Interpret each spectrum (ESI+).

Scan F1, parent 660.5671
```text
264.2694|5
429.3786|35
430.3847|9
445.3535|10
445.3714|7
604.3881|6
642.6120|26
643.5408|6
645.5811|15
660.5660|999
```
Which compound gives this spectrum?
Composition C40H79KNO3+; not identified further. Another ion of the same compound would help confirm this. tR 509 s.

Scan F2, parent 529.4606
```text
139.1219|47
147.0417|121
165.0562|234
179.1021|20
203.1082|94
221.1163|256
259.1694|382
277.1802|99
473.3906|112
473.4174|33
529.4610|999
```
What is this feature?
Tentatively CCCCCCCCCCCCCCCCCCOC(=O)C=Cc1cc(C(C)(C)C)c(O)c(C(C)(C)C)c1 or a related isomer (C35H60O3, [M+H]+). tR 500 s.
Annotated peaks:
  m/z 203.1082 C13H15O2+
  m/z 221.1163 C13H17O3+
  m/z 259.1694 C17H23O2+
  m/z 277.1802 C17H25O3+
  m/z 529.4610 precursor
Candidates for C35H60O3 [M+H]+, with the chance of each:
  CCCCCCCCCCCCCCCCCCOC(=O)C=Cc1cc(C(C)(C)C)c(O)c(C(C)(C)C)c1 0.65
  something else 0.35

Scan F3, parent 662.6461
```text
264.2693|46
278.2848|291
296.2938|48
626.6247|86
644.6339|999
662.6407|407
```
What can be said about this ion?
A weak lead: Cer 43:2;O2, C43H83NO3, [M+H]+. tR 516 s.
Annotated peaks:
  m/z 264.2693 C18H34N+
  m/z 278.2848 C19H36N+
  m/z 296.2938 C19H38NO+
  m/z 626.6247 C43H80NO+
  m/z 644.6339 C43H82NO2+
  m/z 662.6407 precursor

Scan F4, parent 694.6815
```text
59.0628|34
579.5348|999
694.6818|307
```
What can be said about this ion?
Reads as inorganic or metal-containing ion. tR 521 s.

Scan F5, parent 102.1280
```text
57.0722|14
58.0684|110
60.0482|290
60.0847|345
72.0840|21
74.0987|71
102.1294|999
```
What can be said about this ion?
Ion formula probably C6H16N+. tR 502 s.

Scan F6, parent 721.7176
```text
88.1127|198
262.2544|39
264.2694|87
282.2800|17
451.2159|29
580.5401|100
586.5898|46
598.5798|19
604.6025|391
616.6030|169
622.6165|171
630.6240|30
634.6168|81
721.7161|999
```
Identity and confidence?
Formula candidates: C46H93N2O3+ (score 0.30, explains 57%). Small ions: 88.1127 C5H14N+. tR 500 s.

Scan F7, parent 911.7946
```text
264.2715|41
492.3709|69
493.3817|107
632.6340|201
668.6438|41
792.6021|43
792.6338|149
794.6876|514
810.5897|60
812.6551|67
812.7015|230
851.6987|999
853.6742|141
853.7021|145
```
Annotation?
Ion formula probably C54H107N2O8+. tR 502 s.

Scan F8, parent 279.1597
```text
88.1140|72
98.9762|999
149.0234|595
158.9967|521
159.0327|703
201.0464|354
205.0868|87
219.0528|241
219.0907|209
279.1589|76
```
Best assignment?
Ion formula probably C16H23O4+. Possibly formed in the source. Some main peaks are unassigned, so the spectrum may be mixed. tR 503 s.

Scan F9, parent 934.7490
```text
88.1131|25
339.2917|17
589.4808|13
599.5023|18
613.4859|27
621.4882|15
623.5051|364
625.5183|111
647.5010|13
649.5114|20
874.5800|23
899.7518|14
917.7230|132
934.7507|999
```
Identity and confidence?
C59H100NO7+; most likely C59H96O7 as [M+NH4]+. No structure assigned. Likely class: Glycerolipids. tR 573 s.
Annotated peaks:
  m/z 339.2917 C21H39O3+
  m/z 599.5023 C39H67O4+
  m/z 613.4859 C39H65O5+
  m/z 621.4882 C41H65O4+
  m/z 623.5051 C41H67O4+
  m/z 625.5183 C41H69O4+
  m/z 917.7230 C59H97O7+
  m/z 934.7507 precursor

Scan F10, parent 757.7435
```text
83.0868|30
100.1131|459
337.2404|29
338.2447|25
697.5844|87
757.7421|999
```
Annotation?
Small ions: 100.1131 C6H14N+, 83.0868 C6H11+. tR 552 s.

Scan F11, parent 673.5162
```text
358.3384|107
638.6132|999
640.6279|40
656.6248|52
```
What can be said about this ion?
Reads as inorganic or metal-containing ion. A better scan would help confirm this. tR 554 s.

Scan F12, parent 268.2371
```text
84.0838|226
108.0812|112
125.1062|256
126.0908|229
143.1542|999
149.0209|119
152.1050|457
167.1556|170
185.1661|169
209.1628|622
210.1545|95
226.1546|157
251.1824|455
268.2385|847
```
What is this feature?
Small ions: 143.1542 C8H19N2+, 108.0812 C7H10N+. tR 505 s.

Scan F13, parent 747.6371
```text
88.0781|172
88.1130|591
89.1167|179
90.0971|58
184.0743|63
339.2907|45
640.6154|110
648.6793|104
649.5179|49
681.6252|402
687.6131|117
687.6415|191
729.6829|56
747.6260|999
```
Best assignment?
Ion formula probably C49H83N2O3+. Another ion of the same compound would help confirm this. tR 552 s.

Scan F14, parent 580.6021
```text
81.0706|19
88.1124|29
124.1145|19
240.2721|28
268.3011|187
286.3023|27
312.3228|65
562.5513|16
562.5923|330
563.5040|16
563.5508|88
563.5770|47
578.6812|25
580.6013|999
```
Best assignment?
C38H78NO2+; most likely C38H77NO2 as [M+H]+. No structure assigned. A better scan would help confirm this. tR 508 s.
Annotated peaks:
  m/z 81.0706 C6H9+
  m/z 88.1124 C5H14N+
  m/z 268.3011 C18H38N+
  m/z 562.5923 C38H76NO+
  m/z 563.5770 C38H75O2+
  m/z 580.6013 precursor
Candidates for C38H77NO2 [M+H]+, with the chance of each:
  N-[(2S,3R)-3-hydroxyoctadecan-2-yl]icosanamide, CCCCCCCCCCCCCCCCCCCC(=O)NC(C)C(O)CCCCCCCCCCCCCCC 0.26
  N-(1-hydroxyoctadecan-2-yl)icosanamide, CCCCCCCCCCCCCCCCCCCC(=O)NC(CO)CCCCCCCCCCCCCCCC 0.09
  something else 0.65

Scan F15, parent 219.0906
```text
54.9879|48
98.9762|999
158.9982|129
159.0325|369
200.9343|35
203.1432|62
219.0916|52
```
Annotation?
Reads as metal adduct ion. tR 503 s.

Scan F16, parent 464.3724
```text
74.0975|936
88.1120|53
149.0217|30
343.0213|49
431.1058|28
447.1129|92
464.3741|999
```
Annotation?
Ion formula probably C28H50NO4+. Likely class: Steroids and steroid derivatives. tR 531 s.
Annotated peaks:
  m/z 74.0975 C4H12N+
  m/z 88.1120 C5H14N+
  m/z 464.3741 precursor

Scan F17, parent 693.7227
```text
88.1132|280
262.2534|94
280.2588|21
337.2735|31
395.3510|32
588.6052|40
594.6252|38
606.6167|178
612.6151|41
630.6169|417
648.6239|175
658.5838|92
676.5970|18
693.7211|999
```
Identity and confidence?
Reads as inorganic or metal-containing ion. A better scan would help confirm this. tR 513 s.

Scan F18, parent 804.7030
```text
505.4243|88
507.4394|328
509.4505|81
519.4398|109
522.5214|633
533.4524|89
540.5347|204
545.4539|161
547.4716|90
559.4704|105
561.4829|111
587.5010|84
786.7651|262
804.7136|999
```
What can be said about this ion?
Composition C50H94NO6+; not identified further. Likely class: Glycerolipids. tR 584 s.
Annotated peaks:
  m/z 505.4243 C32H57O4+
  m/z 507.4394 C32H59O4+
  m/z 519.4398 C33H59O4+
  m/z 540.5347 C34H70NO3+
  m/z 545.4539 C35H61O4+
  m/z 547.4716 C35H63O4+
  m/z 559.4704 C36H63O4+
  m/z 587.5010 C38H67O4+
  m/z 804.7136 precursor

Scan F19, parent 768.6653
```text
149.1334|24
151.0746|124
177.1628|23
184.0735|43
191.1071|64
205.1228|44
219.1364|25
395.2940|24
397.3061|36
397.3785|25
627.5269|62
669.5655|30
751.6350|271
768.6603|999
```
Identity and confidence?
Small ions: 149.1334 C11H17+. tR 569 s.

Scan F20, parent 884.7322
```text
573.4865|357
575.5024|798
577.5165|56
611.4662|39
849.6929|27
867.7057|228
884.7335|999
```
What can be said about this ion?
Ion formula probably C55H98NO7+. tR 572 s.
Annotated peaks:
  m/z 573.4865 C37H65O4+
  m/z 575.5024 C37H67O4+
  m/z 577.5165 C37H69O4+
  m/z 611.4662 C39H63O5+
  m/z 867.7057 C55H95O7+
  m/z 884.7335 precursor

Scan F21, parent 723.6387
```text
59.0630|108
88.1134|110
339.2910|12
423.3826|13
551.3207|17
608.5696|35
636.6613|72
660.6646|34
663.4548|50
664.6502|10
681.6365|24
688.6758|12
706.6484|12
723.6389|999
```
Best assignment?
Ion formula probably C47H83N2O3+. Another ion of the same compound would help confirm this. tR 554 s.

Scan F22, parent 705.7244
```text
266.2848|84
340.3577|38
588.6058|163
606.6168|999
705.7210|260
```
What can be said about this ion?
Formula candidates: C46H93N2O2+ (score 0.39, explains 91%). tR 511 s.

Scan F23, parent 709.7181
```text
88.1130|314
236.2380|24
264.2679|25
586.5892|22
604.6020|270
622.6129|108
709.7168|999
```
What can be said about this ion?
Formula candidates: C45H93N2O3+ (score 0.15, explains 60%). Small ions: 88.1130 C5H14N+. tR 507 s.

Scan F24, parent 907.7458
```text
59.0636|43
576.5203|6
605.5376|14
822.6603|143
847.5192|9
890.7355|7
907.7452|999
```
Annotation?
Ion formula probably C57H99N2O6+. Another ion of the same compound would help confirm this. tR 578 s.
Annotated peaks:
  m/z 822.6603 C52H88NO6+
  m/z 907.7452 precursor

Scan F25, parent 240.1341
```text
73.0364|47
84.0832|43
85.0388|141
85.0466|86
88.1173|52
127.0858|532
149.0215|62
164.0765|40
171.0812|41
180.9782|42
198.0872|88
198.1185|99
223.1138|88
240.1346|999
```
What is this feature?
Formula candidates: C11H18N3O3+ (score 0.08, explains 33%). Losses from the precursor: C3H6 to 198.0872. Small ions: 85.0388 C3H5N2O+. tR 505 s.

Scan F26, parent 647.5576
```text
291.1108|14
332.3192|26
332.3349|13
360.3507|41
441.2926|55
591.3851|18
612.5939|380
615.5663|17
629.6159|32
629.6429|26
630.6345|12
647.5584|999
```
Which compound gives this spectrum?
Ion formula probably C39H76NaO5+. tR 532 s.

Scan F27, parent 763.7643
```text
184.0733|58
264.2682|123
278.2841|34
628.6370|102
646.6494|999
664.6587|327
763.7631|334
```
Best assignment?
C49H99N2O3+; most likely C49H95NO3 as [M+NH4]+. No structure assigned. tR 543 s.
Annotated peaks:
  m/z 264.2682 C18H34N+
  m/z 646.6494 C43H84NO2+
  m/z 664.6587 C43H86NO3+
  m/z 763.7631 precursor

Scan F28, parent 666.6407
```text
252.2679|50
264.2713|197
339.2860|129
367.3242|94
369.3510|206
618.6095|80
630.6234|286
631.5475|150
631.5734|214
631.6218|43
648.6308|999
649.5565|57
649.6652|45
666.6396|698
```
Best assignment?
Likely the lipid Cer 42:1;O3 (C42H83NO4, [M+H]+). A better scan would help confirm this. tR 521 s.
Annotated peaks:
  m/z 252.2679 C17H34N+
  m/z 630.6234 C42H80NO2+
  m/z 648.6308 C42H82NO3+
  m/z 666.6396 precursor

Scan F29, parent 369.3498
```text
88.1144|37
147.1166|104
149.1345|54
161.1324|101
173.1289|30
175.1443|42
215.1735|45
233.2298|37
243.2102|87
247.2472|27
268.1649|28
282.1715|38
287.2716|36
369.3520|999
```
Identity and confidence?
Small ions: 161.1324 C12H17+, 147.1166 C11H15+. tR 505 s.

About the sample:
Organism: Homo sapiens
Clinical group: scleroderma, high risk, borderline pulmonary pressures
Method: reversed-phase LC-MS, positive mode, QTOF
Material: plasma
Treatment: rest
Study: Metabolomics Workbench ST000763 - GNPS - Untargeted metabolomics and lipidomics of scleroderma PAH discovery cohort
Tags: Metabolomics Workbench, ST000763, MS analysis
